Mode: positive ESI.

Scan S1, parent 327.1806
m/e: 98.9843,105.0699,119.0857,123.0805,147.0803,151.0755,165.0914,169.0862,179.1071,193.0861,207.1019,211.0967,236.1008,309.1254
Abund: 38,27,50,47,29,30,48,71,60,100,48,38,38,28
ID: Tentative composition C17H27O6+. This ion alone may not settle the call. Retention time: 571 s.
Fragment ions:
105.0699: C8H9+
119.0857: C9H11+
123.0805: C8H11O+
147.0803: C10H11O+
151.0755: C9H11O2+
165.0914: C10H13O2+
169.0862: C9H13O3+
179.1071: C11H15O2+
193.0861: C11H13O3+
207.1019: C12H15O3+
211.0967: C11H15O4+

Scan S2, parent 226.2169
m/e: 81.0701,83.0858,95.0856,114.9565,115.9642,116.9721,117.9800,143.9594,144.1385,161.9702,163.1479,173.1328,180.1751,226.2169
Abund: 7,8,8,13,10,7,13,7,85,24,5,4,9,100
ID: C14H28NO+; most likely C14H27NO as [M+H]+. No structure assigned. Retention time: 598 s.
Fragment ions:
81.0701: C6H9+
83.0858: C6H11+
95.0856: C7H11+
144.1385: C8H18NO+
163.1479: C12H19+
180.1751: C12H22N+
226.2169: precursor
Candidates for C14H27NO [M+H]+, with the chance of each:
N-cyclohexyloctanamide, CCCCCCCC(=O)NC1CCCCC1, p=9%
N-cyclohexyl-N-methylheptanamide, CCCCCCC(=O)N(C)C1CCCCC1, p=4%
something else, p=87%

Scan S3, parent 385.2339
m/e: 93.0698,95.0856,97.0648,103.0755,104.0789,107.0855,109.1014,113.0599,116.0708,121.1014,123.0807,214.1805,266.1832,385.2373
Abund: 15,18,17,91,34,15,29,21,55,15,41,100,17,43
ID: Low-mass fragments fit 123.0807 C8H11O+, 121.1014 C9H13+, 116.0708 C5H10NO2+, 113.0599 C6H9O2+, 109.1014 C8H13+, 107.0855 C8H11+, 103.0755 C5H11O2+, 97.0648 C6H9O+, 95.0856 C7H11+, 93.0698 C7H9+. Ranked ion formulas (unconfirmed): C19H33N2O6+ (score 0.46, explains 90%). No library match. Retention time: 588 s.

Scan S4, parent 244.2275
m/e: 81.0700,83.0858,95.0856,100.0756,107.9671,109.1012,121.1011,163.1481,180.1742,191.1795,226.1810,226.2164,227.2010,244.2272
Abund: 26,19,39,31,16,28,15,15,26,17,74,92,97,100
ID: [M+H]+ of C14H29NO2; a weak lead is N-lauroylethanolamine, CCCCCCCCCCCC(=O)NCCO or something close to it. Retention time: 582 s.
Fragment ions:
81.0700: C6H9+
83.0858: C6H11+
95.0856: C7H11+
100.0756: C5H10NO+
109.1012: C8H13+
121.1011: C9H13+
163.1481: C12H19+
180.1742: C12H22N+
191.1795: C14H23+
226.2164: C14H28NO+
227.2010: C14H27O2+
244.2272: precursor

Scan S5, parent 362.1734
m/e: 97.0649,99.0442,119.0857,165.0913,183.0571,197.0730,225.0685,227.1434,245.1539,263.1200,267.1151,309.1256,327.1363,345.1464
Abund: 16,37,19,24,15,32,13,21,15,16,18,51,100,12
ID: C17H29ClNO5+; most likely C17H25ClO5 as [M+NH4]+. No structure assigned. Retention time: 577 s.
Fragment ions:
97.0649: C6H9O+
99.0442: C5H7O2+
119.0857: C9H11+
165.0913: C10H13O2+
183.0571: C10H12ClO+
197.0730: C11H14ClO+
227.1434: C16H19O+
245.1539: C16H21O2+
263.1200: C16H20ClO+
267.1151: C15H20ClO2+
309.1256: C17H22ClO3+
327.1363: C17H24ClO4+
345.1464: C17H26ClO5+

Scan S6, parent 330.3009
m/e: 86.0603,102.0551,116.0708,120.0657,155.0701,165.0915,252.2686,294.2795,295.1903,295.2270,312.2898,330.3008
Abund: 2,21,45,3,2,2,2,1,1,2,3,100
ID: [M+H]+ of C19H39NO3; a weak lead is CCCCCCCCCCCCCCCNC(C(=O)O)C(C)O or something close to it. Retention time: 579 s.
Fragment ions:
86.0603: C4H8NO+
102.0551: C4H8NO2+
116.0708: C5H10NO2+
120.0657: C4H10NO3+
312.2898: C19H38NO2+
330.3008: precursor
Candidates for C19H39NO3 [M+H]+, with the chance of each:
CCCCCCCCCCCCCCCNC(C(=O)O)C(C)O, p=50%
something else, p=50%

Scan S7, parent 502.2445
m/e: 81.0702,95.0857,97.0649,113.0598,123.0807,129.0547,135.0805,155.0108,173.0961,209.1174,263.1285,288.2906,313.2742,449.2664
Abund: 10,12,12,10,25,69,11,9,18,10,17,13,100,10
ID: Tentative composition C27H36NO8+. Retention time: 580 s.
Fragment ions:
81.0702: C6H9+
95.0857: C7H11+
97.0649: C6H9O+
113.0598: C6H9O2+
123.0807: C8H11O+
129.0547: C6H9O3+
135.0805: C9H11O+
173.0961: C12H13O+
209.1174: C12H17O3+
263.1285: C15H19O4+
Candidates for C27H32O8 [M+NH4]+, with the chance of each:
C=CC(=O)OCC(O)COc1ccc(C(C)(C)c2ccc(OCC(O)COC(=O)C=C)cc2)cc1, p=38%
something else, p=62%

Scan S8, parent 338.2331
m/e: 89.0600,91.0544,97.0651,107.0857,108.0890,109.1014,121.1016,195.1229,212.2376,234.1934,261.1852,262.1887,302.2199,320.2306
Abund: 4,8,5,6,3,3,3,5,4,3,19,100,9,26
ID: Composition C19H32NO4+; not identified further. A better scan would help confirm this. Much of the strong signal is not assigned to this ion. Retention time: 586 s.

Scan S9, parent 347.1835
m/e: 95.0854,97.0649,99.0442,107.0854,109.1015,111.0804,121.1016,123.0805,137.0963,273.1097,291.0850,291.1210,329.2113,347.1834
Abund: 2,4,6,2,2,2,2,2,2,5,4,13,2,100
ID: Tentative composition C18H28NaO5+. Retention time: 590 s.
Fragment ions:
95.0854: C7H11+
97.0649: C6H9O+
99.0442: C5H7O2+
107.0854: C8H11+
109.1015: C8H13+
111.0804: C7H11O+
121.1016: C9H13+
123.0805: C8H11O+
137.0963: C9H13O+
273.1097: C14H18NaO4+
291.1210: C14H20NaO5+
347.1834: precursor

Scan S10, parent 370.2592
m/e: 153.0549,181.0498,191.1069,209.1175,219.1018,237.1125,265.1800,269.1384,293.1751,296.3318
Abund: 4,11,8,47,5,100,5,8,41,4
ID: Tentative composition C20H36NO5+. Much of the strong signal is not assigned to this ion. Retention time: 571 s.

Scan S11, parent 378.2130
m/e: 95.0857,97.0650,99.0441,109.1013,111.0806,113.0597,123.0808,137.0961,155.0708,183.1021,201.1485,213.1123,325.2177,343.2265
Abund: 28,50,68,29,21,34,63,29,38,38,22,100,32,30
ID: Tentative composition C17H32NO8+. The call may need more than this one scan. Retention time: 585 s.
Fragment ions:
95.0857: C7H11+
97.0650: C6H9O+
99.0441: C5H7O2+
109.1013: C8H13+
111.0806: C7H11O+
113.0597: C6H9O2+
123.0808: C8H11O+
137.0961: C9H13O+
155.0708: C8H11O3+
183.1021: C10H15O3+
201.1485: C11H21O3+
213.1123: C11H17O4+
Candidates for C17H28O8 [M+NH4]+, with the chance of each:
C(OCC(COCC1CO1)(COCC1CO1)COCC1CO1)C1CO1, p=13%
something else, p=87%

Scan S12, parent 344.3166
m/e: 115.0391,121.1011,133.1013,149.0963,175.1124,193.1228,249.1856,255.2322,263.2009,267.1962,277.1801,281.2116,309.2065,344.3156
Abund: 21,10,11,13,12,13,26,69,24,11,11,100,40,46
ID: Composition C20H42NO3+; not identified further. A better scan would help confirm this. Much of the strong signal is not assigned to this ion. Retention time: 580 s.

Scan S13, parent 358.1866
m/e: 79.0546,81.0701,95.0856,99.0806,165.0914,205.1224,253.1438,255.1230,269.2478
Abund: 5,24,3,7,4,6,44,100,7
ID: Tentative composition C17H28NO7+. Retention time: 592 s.
Fragment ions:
79.0546: C6H7+
81.0701: C6H9+
99.0806: C6H11O+
205.1224: C13H17O2+
253.1438: C14H21O4+
255.1230: C13H19O5+

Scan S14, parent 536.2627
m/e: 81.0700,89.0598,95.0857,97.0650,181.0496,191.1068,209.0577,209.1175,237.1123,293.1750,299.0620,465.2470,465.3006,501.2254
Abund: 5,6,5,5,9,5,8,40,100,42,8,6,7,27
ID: Losses from the precursor: H2O + NH3 to 501.2254. Low-mass fragments fit 97.0650 C6H9O+, 89.0598 C4H9O2+. No confident formula. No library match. Retention time: 582 s.

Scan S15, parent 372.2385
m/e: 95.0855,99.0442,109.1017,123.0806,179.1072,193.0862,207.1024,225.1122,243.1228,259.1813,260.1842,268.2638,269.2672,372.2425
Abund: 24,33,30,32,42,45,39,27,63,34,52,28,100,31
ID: Low-mass fragments fit 123.0806 C8H11O+, 109.1017 C8H13+, 99.0442 C5H7O2+, 95.0855 C7H11+. No confident formula. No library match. Retention time: 571 s.

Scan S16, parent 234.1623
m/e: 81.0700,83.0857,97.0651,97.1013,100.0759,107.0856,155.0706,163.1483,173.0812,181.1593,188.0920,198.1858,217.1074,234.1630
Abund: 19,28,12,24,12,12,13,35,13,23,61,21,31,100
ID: Tentative composition C12H25ClNO+. Retention time: 583 s.

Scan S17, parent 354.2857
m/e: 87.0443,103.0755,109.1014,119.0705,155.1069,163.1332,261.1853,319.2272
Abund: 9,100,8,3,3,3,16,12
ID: Low-mass fragments fit 109.1014 C8H13+, 103.0755 C5H11O2+, 87.0443 C4H7O2+. No confident formula. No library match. Retention time: 588 s.

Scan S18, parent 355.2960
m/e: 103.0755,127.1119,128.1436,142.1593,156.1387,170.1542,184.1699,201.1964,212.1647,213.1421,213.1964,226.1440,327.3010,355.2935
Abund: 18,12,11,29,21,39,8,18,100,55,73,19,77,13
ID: C20H39N2O3+; most likely C20H38N2O3 as [M+H]+. No structure assigned. Retention time: 584 s.
Fragment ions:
103.0755: C5H11O2+
127.1119: C8H15O+
128.1436: C8H18N+
142.1593: C9H20N+
156.1387: C9H18NO+
170.1542: C10H20NO+
184.1699: C11H22NO+
201.1964: C11H25N2O+
212.1647: C12H22NO2+
213.1964: C12H25N2O+
226.1440: C12H20NO3+
327.3010: C19H39N2O2+
355.2935: precursor

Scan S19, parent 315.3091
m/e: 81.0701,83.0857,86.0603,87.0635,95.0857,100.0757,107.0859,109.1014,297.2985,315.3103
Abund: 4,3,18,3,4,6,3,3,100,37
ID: Losses from the precursor: H2O to 297.2985. Low-mass fragments fit 100.0757 C5H10NO+, 86.0603 C4H8NO+. No confident formula. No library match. Retention time: 577 s.

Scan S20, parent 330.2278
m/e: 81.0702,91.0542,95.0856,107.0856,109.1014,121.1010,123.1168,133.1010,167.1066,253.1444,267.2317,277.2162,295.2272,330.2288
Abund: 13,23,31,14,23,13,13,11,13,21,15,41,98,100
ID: Composition C17H32NO5+; not identified further. Retention time: 593 s.
Fragment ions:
81.0702: C6H9+
91.0542: C7H7+
95.0856: C7H11+
107.0856: C8H11+
109.1014: C8H13+
121.1010: C9H13+
123.1168: C9H15+
133.1010: C10H13+
167.1066: C10H15O2+
253.1444: C14H21O4+
330.2288: precursor

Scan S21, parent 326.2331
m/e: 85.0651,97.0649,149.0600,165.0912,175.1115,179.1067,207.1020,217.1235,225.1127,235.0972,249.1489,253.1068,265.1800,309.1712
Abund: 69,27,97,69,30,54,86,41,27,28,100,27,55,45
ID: Tentative composition C18H32NO4+. Retention time: 584 s.
Fragment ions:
85.0651: C5H9O+
97.0649: C6H9O+
149.0600: C9H9O2+
165.0912: C10H13O2+
175.1115: C12H15O+
179.1067: C11H15O2+
225.1127: C12H17O4+
249.1489: C15H21O3+
265.1800: C16H25O3+

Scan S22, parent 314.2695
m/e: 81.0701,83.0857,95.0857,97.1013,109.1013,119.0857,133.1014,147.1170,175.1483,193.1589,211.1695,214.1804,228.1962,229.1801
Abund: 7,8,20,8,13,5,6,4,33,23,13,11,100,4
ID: Composition C18H36NO3+; not identified further. A better scan would help confirm this. Retention time: 589 s.
Fragment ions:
81.0701: C6H9+
83.0857: C6H11+
95.0857: C7H11+
97.1013: C7H13+
109.1013: C8H13+
119.0857: C9H11+
133.1014: C10H13+
147.1170: C11H15+
211.1695: C13H23O2+
214.1804: C12H24NO2+
228.1962: C13H26NO2+

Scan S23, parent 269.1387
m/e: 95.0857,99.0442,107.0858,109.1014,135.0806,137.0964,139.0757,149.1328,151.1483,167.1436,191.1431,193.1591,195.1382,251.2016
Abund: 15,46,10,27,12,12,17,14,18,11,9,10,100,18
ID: Tentative composition C14H21O5+. Retention time: 584 s.
Fragment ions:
95.0857: C7H11+
99.0442: C5H7O2+
107.0858: C8H11+
109.1014: C8H13+
135.0806: C9H11O+
137.0964: C9H13O+
139.0757: C8H11O2+
149.1328: C11H17+
151.1483: C11H19+
167.1436: C11H19O+
191.1431: C13H19O+
195.1382: C12H19O2+

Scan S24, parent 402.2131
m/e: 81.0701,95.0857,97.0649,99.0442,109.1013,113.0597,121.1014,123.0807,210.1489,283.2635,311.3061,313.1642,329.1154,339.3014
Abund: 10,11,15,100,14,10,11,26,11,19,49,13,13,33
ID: Tentative composition C19H32NO8+. Retention time: 585 s.
Fragment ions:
81.0701: C6H9+
95.0857: C7H11+
97.0649: C6H9O+
99.0442: C5H7O2+
109.1013: C8H13+
113.0597: C6H9O2+
121.1014: C9H13+
123.0807: C8H11O+
210.1489: C12H20NO2+
313.1642: C16H25O6+

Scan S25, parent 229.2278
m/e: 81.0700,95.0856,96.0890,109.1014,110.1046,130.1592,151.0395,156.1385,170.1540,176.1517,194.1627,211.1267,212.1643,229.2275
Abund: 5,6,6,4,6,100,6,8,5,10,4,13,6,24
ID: C13H29N2O+; most likely C13H28N2O as [M+H]+. No structure assigned. A better scan would help confirm this. Retention time: 592 s.
Fragment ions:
81.0700: C6H9+
95.0856: C7H11+
109.1014: C8H13+
130.1592: C8H20N+
156.1385: C9H18NO+
170.1540: C10H20NO+
229.2275: precursor
Candidates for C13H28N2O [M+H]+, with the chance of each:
1,1,3-tributylurea, CCCCNC(=O)N(CCCC)CCCC, p=20%
something else, p=80%

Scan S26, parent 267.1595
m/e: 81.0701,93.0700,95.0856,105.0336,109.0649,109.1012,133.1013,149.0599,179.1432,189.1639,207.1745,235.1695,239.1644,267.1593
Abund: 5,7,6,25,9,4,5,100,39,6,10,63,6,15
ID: C15H23O4+; most likely C15H22O4 as [M+H]+. No structure assigned. Retention time: 594 s.
Fragment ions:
81.0701: C6H9+
93.0700: C7H9+
95.0856: C7H11+
105.0336: C7H5O+
109.0649: C7H9O+
109.1012: C8H13+
133.1013: C10H13+
149.0599: C9H9O2+
179.1432: C12H19O+
189.1639: C14H21+
239.1644: C14H23O3+
267.1593: precursor
Candidates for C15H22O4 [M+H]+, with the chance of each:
2-(2-butoxyethoxy)ethyl benzoate, CCCCOCCOCCOC(=O)c1ccccc1, p=26%
something else, p=74%

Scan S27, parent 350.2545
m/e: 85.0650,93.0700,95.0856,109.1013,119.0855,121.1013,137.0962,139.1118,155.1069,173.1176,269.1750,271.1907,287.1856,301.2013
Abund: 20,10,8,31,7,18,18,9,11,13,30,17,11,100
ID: Tentative composition C17H36NO6+. Retention time: 589 s.
Fragment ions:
85.0650: C5H9O+
93.0700: C7H9+
95.0856: C7H11+
109.1013: C8H13+
119.0855: C9H11+
121.1013: C9H13+
137.0962: C9H13O+
139.1118: C9H15O+
155.1069: C9H15O2+
173.1176: C9H17O3+
269.1750: C15H25O4+
271.1907: C15H27O4+
287.1856: C15H27O5+
301.2013: C16H29O5+

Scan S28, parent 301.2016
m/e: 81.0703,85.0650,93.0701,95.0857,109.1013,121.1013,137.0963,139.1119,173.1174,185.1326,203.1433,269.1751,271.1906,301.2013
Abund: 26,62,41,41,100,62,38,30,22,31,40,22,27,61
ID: Tentative composition C16H29O5+. Retention time: 589 s.
Fragment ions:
81.0703: C6H9+
85.0650: C5H9O+
93.0701: C7H9+
95.0857: C7H11+
109.1013: C8H13+
121.1013: C9H13+
137.0963: C9H13O+
139.1119: C9H15O+
173.1174: C9H17O3+
185.1326: C14H17+
203.1433: C14H19O+
269.1751: C15H25O4+
271.1906: C15H27O4+
301.2013: precursor

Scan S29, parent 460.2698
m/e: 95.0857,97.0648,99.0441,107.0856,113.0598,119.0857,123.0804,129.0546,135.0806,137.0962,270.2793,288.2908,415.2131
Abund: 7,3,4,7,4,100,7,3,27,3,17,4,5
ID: C26H38NO6+; most likely C26H34O6 as [M+NH4]+. No structure assigned. A better scan would help confirm this. Retention time: 575 s.
Fragment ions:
95.0857: C7H11+
107.0856: C8H11+
119.0857: C9H11+
123.0804: C8H11O+
135.0806: C9H11O+
415.2131: C24H31O6+

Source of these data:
Source given for the study: Ocean Environmental Samples
MS platform: Q Exactive
Sample metadata: method: Q Exactive LC-MS
Title: 220420 PlumesBlooms EnvMetabOrbi
Tags: Ocean
